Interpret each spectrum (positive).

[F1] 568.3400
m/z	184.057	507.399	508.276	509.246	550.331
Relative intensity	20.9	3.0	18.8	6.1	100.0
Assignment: Best ion formula, uncertain: C30H51NO7P+. A better scan would help confirm this. (p = 0.59). RT 396 s.
Assigned peaks: 550.331: C30H49NO6P+ (loss of H2O)

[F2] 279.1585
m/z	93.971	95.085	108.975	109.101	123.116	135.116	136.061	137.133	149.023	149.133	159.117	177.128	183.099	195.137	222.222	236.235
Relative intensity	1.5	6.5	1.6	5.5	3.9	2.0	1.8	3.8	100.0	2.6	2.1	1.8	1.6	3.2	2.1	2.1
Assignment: [M+H]+ of C16H22O4; a weak lead is Dibutyl phthalate, CCCCOC(=O)c1ccccc1C(=O)OCCCC or something close to it. Likely class: Benzene and substituted derivatives. (p = 0.51). RT 398 s.
Assigned peaks: 95.085: C7H11+ (loss of C9H12O4); 109.101: C8H13+ (loss of C8H10O4); 149.023: C8H5O3+ (loss of C8H18O)
Candidates for C16H22O4 [M+H]+, with the chance of each: Dibutyl phthalate, CCCCOC(=O)c1ccccc1C(=O)OCCCC: 0.51; Diisobutyl phthalate, CC(C)COC(=O)c1ccccc1C(=O)OCC(C)C: 0.07; MEHP, CCCCC(CC)COC(=O)c1ccccc1C(=O)O: 0.05; something else: 0.37

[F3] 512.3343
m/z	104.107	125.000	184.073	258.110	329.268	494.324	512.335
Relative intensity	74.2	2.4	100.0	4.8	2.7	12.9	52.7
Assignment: Tentatively the lipid LPC 16:0;O (C24H50NO8P, [M+H]+). (p = 0.99). RT 401 s.
Assigned peaks: 104.107: C5H14NO+; 184.073: C5H15NO4P+; 258.110: C8H21NO6P+; 494.324: C24H49NO7P+ (loss of H2O); 512.335: C24H51NO8P+ precursor

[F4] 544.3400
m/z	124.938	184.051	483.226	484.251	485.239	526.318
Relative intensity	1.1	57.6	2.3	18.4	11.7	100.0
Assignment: Best ion formula, uncertain: C28H51NO7P+. A better scan would help confirm this. Much of the strong signal is not assigned to this ion. RT 403 s.

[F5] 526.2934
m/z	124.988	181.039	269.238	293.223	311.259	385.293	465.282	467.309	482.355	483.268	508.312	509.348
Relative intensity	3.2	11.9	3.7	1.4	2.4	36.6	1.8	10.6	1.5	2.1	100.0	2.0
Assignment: Best ion formula, uncertain: C30H36N7O2+. A better scan would help confirm this. RT 409 s.

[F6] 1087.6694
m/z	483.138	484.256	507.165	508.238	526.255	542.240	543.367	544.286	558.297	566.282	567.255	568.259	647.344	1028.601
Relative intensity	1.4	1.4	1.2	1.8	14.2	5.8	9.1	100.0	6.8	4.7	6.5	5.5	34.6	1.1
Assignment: Ion formula C56H101N2O14P2+; adduct and structure open. A better scan would help confirm this. Much of the strong signal is not assigned to this ion. RT 412 s.

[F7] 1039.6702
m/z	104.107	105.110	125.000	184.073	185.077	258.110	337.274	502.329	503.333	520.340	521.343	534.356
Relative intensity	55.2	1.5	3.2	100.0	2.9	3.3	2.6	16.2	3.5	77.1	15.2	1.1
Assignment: Best ion formula, uncertain: C52H101N2O14P2+. Likely class: Glycerophospholipids. (p = 0.84). RT 415 s.
Assigned peaks: 104.107: C5H14NO+; 184.073: C5H15NO4P+; 502.329: C26H49NO6P+

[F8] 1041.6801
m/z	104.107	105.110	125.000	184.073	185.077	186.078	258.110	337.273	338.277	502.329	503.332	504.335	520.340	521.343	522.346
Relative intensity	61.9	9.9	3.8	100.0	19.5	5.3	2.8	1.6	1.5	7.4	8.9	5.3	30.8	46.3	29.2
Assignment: Best ion formula, uncertain: C52H101N2O14P2+. What was isolated is the M+2 isotope of that ion. (p = 0.59). RT 416 s.

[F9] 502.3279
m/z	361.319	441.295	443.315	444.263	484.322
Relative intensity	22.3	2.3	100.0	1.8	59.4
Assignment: Probably LPC O-18:4, C26H48NO6P, as [M+H]+. A better scan would help confirm this. (p = 0.80). RT 417 s.

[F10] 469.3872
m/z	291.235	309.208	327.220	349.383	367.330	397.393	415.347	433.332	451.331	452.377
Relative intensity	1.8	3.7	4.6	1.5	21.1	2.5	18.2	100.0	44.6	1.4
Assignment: Best ion formula, uncertain: C28H53O5+. A better scan would help confirm this. Much of the strong signal is not assigned to this ion. RT 422 s.

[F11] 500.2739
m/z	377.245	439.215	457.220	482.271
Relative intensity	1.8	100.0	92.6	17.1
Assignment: Ion formula C23H44NNaO7P+; adduct and structure open. A better scan would help confirm this. RT 426 s.

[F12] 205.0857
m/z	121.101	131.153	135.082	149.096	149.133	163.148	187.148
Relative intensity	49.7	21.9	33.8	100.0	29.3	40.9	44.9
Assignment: Best ion formula, uncertain: C12H13O3+. RT 434 s.

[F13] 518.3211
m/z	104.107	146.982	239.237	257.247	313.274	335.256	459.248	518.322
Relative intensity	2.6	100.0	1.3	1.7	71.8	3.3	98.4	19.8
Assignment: Tentatively the lipid LPC 16:0 (C24H50NO7P, [M+Na]+). (p = 0.64). RT 437 s.
Assigned peaks: 146.982: C2H5NaO4P+; 313.274: C19H37O3+; 459.248: C21H41NaO7P+ (loss of C3H9N); 518.322: C24H50NNaO7P+ precursor

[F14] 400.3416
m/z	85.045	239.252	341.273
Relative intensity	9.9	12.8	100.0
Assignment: Ion formula C23H46NO4+; adduct and structure open. Much of the strong signal is not assigned to this ion. RT 437 s.

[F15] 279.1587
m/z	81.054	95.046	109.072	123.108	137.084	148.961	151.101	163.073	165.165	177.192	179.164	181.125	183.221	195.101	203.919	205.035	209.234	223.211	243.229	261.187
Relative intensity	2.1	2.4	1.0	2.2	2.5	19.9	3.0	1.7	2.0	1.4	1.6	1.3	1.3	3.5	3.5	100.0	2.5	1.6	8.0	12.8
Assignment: Ion formula C16H23O4+; adduct and structure open. A better scan would help confirm this. Much of the strong signal is not assigned to this ion. RT 443 s.

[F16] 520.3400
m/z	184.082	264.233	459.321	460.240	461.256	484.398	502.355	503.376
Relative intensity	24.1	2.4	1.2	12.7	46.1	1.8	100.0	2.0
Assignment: Best ion formula, uncertain: C26H51NO7P+. A better scan would help confirm this. Much of the strong signal is not assigned to this ion. RT 445 s.

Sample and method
Organism or sample type: Homo sapiens
Mass spectrometer: LTQ Velos ETD
Material: blood plasma
Method: LC-MS/MS lipidomics, positive mode
Clinical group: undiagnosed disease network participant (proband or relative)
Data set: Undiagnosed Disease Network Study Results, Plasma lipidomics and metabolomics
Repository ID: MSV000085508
